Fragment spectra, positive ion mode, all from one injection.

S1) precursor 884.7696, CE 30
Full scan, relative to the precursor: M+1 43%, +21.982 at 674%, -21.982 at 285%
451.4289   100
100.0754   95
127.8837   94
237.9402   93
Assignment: Best ion formula, uncertain: C56H102NO6+. Confidence 0.89. Retention time: 24.0 min.
Peak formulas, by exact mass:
- 451.4289: C33H55+

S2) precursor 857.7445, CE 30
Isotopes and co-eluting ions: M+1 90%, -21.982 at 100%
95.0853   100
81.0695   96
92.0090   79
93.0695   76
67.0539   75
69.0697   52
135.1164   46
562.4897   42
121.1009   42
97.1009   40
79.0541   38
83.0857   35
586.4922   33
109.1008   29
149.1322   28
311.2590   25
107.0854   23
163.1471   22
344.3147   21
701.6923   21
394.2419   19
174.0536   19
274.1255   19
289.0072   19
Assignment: The ion is C54H98NO6+. Likely class: Glycerolipids. The selected precursor is its M+1 isotope peak. Confidence 0.94. Retention time: 24.1 min.

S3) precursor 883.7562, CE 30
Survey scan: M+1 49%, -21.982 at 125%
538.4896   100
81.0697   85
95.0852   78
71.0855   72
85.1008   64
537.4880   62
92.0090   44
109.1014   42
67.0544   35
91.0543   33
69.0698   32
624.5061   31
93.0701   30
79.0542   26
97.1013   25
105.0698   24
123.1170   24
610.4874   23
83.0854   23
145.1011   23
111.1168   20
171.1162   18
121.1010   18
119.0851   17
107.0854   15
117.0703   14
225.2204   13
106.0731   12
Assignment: The ion is C56H100NO6+. The selected precursor is its M+1 isotope peak. Confidence 0.96. Retention time: 24.7 min.

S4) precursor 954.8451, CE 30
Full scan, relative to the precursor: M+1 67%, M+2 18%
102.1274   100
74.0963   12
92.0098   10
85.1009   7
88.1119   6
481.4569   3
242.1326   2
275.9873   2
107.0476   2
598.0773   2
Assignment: Best ion formula, uncertain: C61H112NO6+. Confidence 0.77. Retention time: 24.6 min.
Peak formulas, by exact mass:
- 85.1009: C6H13+

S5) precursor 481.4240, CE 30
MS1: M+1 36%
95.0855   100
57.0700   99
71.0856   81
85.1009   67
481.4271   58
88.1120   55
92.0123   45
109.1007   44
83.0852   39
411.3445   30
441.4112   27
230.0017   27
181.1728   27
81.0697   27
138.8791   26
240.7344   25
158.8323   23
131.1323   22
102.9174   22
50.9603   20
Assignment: Low-mass fragments fit 109.1007 C8H13+, 95.0855 C7H11+, 88.1120 C5H14N+, 85.1009 C6H13+, 83.0852 C6H11+, 81.0697 C6H9+, 71.0856 C5H11+, 57.0700 C4H9+. Retention time: 24.6 min.

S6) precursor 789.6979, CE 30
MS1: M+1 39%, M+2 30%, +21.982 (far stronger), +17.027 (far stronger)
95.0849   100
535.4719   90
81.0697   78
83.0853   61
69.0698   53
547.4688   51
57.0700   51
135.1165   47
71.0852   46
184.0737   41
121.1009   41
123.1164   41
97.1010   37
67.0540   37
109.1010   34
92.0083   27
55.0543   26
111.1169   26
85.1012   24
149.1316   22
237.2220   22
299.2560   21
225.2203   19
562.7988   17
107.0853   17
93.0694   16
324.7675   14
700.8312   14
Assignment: Low-mass fragments fit 149.1316 C11H17+, 135.1165 C10H15+, 123.1164 C9H15+, 121.1009 C9H13+, 111.1169 C8H15+, 109.1010 C8H13+, 107.0853 C8H11+, 97.1010 C7H13+, 95.0849 C7H11+, 93.0694 C7H9+, 85.1012 C6H13+, 83.0853 C6H11+, 81.0697 C6H9+, 71.0852 C5H11+, 69.0698 C5H9+, 67.0540 C5H7+, 57.0700 C4H9+, 55.0543 C4H7+. Retention time: 24.4 min.

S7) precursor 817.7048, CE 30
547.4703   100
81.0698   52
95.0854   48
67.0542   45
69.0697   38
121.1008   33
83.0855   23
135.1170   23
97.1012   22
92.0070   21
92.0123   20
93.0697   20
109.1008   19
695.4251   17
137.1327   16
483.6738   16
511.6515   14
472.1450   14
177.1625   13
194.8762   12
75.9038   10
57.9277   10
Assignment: Best ion formula, uncertain: C55H93O4+. Retention time: 24.1 min.
Peak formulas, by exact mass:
- 547.4703: C35H63O4+
- 177.1625: C13H21+
- 137.1327: C10H17+
- 135.1170: C10H15+
- 121.1008: C9H13+
- 109.1008: C8H13+
- 97.1012: C7H13+
- 95.0854: C7H11+
- 93.0697: C7H9+
- 83.0855: C6H11+
- 81.0698: C6H9+
- 69.0697: C5H9+
- 67.0542: C5H7+

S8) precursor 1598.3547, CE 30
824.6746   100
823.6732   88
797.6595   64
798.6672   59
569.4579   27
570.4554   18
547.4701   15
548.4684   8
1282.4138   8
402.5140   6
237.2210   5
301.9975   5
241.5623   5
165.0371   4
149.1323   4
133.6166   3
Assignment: Best ion formula, uncertain: C102H181O12+. Another ion of the same compound would help confirm this. Much of the strong signal is not assigned to this ion. Retention time: 24.2 min.

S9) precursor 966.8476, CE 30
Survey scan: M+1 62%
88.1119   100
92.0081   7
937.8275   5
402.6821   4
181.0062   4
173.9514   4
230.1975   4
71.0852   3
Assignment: Best ion formula, uncertain: C62H112NO6+. Confidence 0.75. Retention time: 24.7 min.

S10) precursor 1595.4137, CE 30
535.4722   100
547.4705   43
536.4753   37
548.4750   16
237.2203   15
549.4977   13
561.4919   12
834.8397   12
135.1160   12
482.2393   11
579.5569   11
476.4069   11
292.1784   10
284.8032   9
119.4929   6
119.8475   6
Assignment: Best ion formula, uncertain: C100H188NO12+. Another ion of the same compound would help confirm this. Much of the strong signal is not assigned to this ion. Retention time: 24.4 min.

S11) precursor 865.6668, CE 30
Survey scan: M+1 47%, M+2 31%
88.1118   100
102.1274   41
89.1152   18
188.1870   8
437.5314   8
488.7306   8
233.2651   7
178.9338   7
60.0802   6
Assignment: The ion is C53H94KO6+. Another ion of the same compound would help confirm this. Much of the strong signal is not assigned to this ion. Retention time: 24.3 min.

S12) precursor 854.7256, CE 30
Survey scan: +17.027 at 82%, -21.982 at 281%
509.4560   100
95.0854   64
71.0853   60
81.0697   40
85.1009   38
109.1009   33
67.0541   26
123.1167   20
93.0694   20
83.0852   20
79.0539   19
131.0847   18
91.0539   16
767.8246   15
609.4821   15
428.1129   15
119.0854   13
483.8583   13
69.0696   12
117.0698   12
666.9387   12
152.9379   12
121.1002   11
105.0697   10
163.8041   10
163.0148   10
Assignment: Best ion formula, uncertain: C54H96NO6+. Retention time: 24.1 min.
Peak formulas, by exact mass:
- 509.4560: C32H61O4+
- 131.0847: C10H11+
- 123.1167: C9H15+
- 121.1002: C9H13+
- 119.0854: C9H11+
- 117.0698: C9H9+
- 109.1009: C8H13+
- 105.0697: C8H9+
- 95.0854: C7H11+
- 93.0694: C7H9+
- 91.0539: C7H7+
- 85.1009: C6H13+
- 83.0852: C6H11+
- 81.0697: C6H9+
- 79.0539: C6H7+
- 71.0853: C5H11+
- 69.0696: C5H9+
- 67.0541: C5H7+

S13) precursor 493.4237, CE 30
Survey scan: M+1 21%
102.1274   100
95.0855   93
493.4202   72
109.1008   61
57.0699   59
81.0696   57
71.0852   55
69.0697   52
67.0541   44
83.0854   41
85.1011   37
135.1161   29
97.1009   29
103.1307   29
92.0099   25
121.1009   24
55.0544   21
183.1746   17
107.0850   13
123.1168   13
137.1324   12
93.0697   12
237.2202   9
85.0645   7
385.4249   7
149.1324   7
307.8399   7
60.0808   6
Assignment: Low-mass fragments fit 149.1324 C11H17+, 137.1324 C10H17+, 135.1161 C10H15+, 123.1168 C9H15+, 121.1009 C9H13+, 109.1008 C8H13+, 107.0850 C8H11+, 102.1274 C6H16N+, 97.1009 C7H13+, 95.0855 C7H11+, 93.0697 C7H9+, 85.1011 C6H13+, 85.0645 C5H9O+, 83.0854 C6H11+, 81.0696 C6H9+, 71.0852 C5H11+, 69.0697 C5H9+, 67.0541 C5H7+, 60.0808 C3H10N+, 57.0699 C4H9+, 55.0544 C4H7+. Retention time: 24.1 min.

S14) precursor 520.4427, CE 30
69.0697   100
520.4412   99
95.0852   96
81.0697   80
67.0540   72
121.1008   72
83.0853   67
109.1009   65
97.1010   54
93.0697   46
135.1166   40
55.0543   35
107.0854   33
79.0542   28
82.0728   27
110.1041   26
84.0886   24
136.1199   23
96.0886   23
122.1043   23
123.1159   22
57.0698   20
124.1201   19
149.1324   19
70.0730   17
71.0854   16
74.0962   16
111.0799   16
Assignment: Best ion formula, uncertain: C33H59O4+. Retention time: 24.2 min.

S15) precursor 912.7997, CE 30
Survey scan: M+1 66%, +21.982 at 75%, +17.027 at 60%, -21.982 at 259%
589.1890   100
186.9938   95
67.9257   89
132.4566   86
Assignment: Best ion formula, uncertain: C58H106NO6+. Much of the strong signal is not assigned to this ion. Retention time: 24.7 min.

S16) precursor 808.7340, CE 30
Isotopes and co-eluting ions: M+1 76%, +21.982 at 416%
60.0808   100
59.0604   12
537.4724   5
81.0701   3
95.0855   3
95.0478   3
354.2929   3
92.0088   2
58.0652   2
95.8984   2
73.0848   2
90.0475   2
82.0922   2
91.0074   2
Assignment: Low-mass fragments fit 60.0808 C3H10N+, 59.0604 C2H7N2+. Retention time: 24.2 min.

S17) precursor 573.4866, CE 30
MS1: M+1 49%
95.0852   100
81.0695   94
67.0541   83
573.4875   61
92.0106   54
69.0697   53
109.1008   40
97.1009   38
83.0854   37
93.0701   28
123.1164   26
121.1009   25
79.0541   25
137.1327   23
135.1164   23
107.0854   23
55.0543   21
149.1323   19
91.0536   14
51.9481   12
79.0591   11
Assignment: Best ion formula, uncertain: C37H65O4+. The call may need more than this one scan. Confidence 0.71. Retention time: 24.2 min.
Peak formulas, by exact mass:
- 573.4875: C37H65O4+ (precursor)
- 149.1323: C11H17+
- 137.1327: C10H17+
- 135.1164: C10H15+
- 123.1164: C9H15+
- 121.1009: C9H13+
- 109.1008: C8H13+
- 107.0854: C8H11+
- 97.1009: C7H13+
- 95.0852: C7H11+
- 93.0701: C7H9+
- 91.0536: C7H7+
- 83.0854: C6H11+
- 81.0695: C6H9+
- 79.0541: C6H7+
- 69.0697: C5H9+
- 67.0541: C5H7+
- 55.0543: C4H7+

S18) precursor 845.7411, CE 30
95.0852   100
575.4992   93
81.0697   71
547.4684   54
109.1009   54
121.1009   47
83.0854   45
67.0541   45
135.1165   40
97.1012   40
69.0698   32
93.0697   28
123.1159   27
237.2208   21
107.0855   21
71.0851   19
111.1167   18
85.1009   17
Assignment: Best ion formula, uncertain: C53H98NO6+. Retention time: 24.7 min.

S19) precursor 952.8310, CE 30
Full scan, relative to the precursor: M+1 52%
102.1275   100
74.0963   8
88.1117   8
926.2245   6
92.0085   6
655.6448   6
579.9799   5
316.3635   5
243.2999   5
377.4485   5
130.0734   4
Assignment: Best ion formula, uncertain: C61H110NO6+. Confidence 0.69. Retention time: 24.0 min.

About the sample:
Source: Mus musculus
Instrument: Thermo Q Exactive Orbitrap
This injection: time: 96 h; genotype: wild type; strain: 3T3-L1; treatment: even-chain fatty acid mix (FA 16:0, FA 16:1(9Z)); material: differentiated adipocytes (cultured cells); dose: 100 uM
Study: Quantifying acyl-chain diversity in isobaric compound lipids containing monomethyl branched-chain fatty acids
